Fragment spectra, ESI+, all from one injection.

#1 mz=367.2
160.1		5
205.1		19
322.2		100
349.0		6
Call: Ion formula probably C18H27N2O6+. This spectrum alone may not be enough to confirm it. It comes off at 14.7 min. Collision energy 35.

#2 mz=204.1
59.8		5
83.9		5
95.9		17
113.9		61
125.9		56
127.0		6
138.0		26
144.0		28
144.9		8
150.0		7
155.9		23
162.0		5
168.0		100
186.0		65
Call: Ion formula probably C8H14NO5+. This spectrum alone may not be enough to confirm it. It comes off at 17.9 min. Collision energy 35.

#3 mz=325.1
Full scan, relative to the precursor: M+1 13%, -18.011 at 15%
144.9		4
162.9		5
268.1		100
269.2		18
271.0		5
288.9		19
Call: Ion formula probably C12H21O10+. This spectrum alone may not be enough to confirm it. It comes off at 18.7 min. Collision energy 35.

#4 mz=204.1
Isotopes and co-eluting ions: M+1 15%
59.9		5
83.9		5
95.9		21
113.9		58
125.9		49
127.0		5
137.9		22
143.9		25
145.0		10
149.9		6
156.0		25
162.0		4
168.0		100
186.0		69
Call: Ion formula probably C8H14NO5+. This spectrum alone may not be enough to confirm it. It comes off at 16.9 min. Collision energy 35.

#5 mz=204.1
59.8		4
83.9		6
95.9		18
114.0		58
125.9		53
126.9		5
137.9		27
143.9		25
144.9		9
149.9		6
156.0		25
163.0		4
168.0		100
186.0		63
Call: Ion formula probably C8H14NO5+. This spectrum alone may not be enough to confirm it. It comes off at 18.6 min. Collision energy 35.

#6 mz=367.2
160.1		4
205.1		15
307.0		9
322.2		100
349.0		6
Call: Ion formula probably C18H27N2O6+. This spectrum alone may not be enough to confirm it. It comes off at 14.7 min. Collision energy 35.

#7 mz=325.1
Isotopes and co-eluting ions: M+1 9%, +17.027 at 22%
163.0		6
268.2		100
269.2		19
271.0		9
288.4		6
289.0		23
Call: Ion formula probably C12H21O10+. This spectrum alone may not be enough to confirm it. It comes off at 15.4 min. Collision energy 35.

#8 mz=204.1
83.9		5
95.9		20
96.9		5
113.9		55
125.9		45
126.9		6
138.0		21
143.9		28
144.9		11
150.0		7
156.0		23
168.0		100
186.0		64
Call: Ion formula probably C8H14NO5+. This spectrum alone may not be enough to confirm it. It comes off at 16.5 min. Collision energy 35.

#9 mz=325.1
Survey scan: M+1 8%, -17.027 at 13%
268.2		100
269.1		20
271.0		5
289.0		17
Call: Ion formula probably C12H21O10+. This spectrum alone may not be enough to confirm it. It comes off at 15.1 min. Collision energy 35.

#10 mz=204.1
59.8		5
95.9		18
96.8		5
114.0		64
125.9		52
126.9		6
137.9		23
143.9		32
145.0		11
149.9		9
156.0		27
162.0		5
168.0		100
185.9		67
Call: Ion formula probably C8H14NO5+. This spectrum alone may not be enough to confirm it. It comes off at 18.5 min. Collision energy 35.

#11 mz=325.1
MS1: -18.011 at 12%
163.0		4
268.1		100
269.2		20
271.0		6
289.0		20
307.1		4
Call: Ion formula probably C12H21O10+. This spectrum alone may not be enough to confirm it. It comes off at 17.3 min. Collision energy 35.

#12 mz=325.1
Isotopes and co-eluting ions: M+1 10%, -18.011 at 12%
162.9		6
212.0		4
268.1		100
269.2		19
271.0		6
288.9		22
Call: Ion formula probably C12H21O10+. This spectrum alone may not be enough to confirm it. It comes off at 17.8 min. Collision energy 35.

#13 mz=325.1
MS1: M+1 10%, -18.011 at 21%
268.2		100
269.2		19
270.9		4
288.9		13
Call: Ion formula probably C12H21O10+. This spectrum alone may not be enough to confirm it. It comes off at 18.3 min. Collision energy 35.

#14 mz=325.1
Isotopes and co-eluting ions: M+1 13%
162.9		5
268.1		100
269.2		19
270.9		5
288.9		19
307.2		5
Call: Ion formula probably C12H21O10+. This spectrum alone may not be enough to confirm it. It comes off at 16.7 min. Collision energy 35.

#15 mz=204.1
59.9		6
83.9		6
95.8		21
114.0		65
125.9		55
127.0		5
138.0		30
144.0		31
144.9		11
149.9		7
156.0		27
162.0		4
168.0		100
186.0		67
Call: Ion formula probably C8H14NO5+. This spectrum alone may not be enough to confirm it. It comes off at 17.0 min. Collision energy 35.

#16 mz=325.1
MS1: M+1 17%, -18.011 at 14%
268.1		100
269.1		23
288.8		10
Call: Ion formula probably C12H21O10+. This spectrum alone may not be enough to confirm it. It comes off at 15.0 min. Collision energy 35.

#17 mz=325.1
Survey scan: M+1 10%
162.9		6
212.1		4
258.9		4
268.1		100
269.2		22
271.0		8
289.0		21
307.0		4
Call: Ion formula probably C12H21O10+. This spectrum alone may not be enough to confirm it. It comes off at 16.1 min. Collision energy 35.

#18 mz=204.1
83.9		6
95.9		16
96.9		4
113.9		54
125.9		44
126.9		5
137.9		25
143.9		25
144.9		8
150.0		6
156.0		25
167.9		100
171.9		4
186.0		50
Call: Ion formula probably C8H14NO5+. This spectrum alone may not be enough to confirm it. It comes off at 17.5 min. Collision energy 35.

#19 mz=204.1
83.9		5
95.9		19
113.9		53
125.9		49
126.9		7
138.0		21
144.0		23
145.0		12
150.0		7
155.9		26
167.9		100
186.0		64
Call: Ion formula probably C8H14NO5+. This spectrum alone may not be enough to confirm it. It comes off at 17.4 min. Collision energy 35.

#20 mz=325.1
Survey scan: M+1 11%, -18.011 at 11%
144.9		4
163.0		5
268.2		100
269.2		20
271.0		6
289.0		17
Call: Ion formula probably C12H21O10+. This spectrum alone may not be enough to confirm it. It comes off at 17.2 min. Collision energy 35.

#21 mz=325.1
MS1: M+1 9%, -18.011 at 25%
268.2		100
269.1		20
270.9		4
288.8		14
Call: Ion formula probably C12H21O10+. This spectrum alone may not be enough to confirm it. It comes off at 18.2 min. Collision energy 35.

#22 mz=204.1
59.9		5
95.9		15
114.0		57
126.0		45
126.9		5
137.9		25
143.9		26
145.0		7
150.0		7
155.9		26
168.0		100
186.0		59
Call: Ion formula probably C8H14NO5+. This spectrum alone may not be enough to confirm it. It comes off at 16.4 min. Collision energy 35.

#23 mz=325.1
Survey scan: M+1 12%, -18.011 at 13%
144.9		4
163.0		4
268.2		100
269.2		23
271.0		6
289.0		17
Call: Ion formula probably C12H21O10+. This spectrum alone may not be enough to confirm it. It comes off at 14.4 min. Collision energy 35.

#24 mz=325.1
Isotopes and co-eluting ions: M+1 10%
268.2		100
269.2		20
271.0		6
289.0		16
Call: Ion formula probably C12H21O10+. This spectrum alone may not be enough to confirm it. It comes off at 16.6 min. Collision energy 35.

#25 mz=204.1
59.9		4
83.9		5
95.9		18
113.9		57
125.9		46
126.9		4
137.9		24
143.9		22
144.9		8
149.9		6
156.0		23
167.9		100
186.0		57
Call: Ion formula probably C8H14NO5+. This spectrum alone may not be enough to confirm it. It comes off at 18.1 min. Collision energy 35.

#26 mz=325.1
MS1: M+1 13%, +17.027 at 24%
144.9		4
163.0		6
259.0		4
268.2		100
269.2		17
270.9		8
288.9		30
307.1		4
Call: Ion formula probably C12H21O10+. This spectrum alone may not be enough to confirm it. It comes off at 15.6 min. Collision energy 35.

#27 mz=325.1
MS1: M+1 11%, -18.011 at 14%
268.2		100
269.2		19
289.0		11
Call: Ion formula probably C12H21O10+. This spectrum alone may not be enough to confirm it. It comes off at 17.7 min. Collision energy 35.

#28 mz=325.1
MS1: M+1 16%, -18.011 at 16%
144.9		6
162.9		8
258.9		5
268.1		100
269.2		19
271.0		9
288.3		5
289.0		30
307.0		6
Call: Ion formula probably C12H21O10+. This spectrum alone may not be enough to confirm it. It comes off at 14.5 min. Collision energy 35.

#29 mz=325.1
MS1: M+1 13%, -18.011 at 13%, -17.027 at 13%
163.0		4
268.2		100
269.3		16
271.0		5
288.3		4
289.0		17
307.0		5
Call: Ion formula probably C12H21O10+. This spectrum alone may not be enough to confirm it. It comes off at 16.2 min. Collision energy 35.

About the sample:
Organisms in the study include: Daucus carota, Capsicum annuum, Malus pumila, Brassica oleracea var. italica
Acquired on: LTQ-FT (Thermo Fisher Scientific)
This injection: tissue: peeled fruit; isolate: KDRI2022_SE62_KP011; organism: Citrus sinensis
Project: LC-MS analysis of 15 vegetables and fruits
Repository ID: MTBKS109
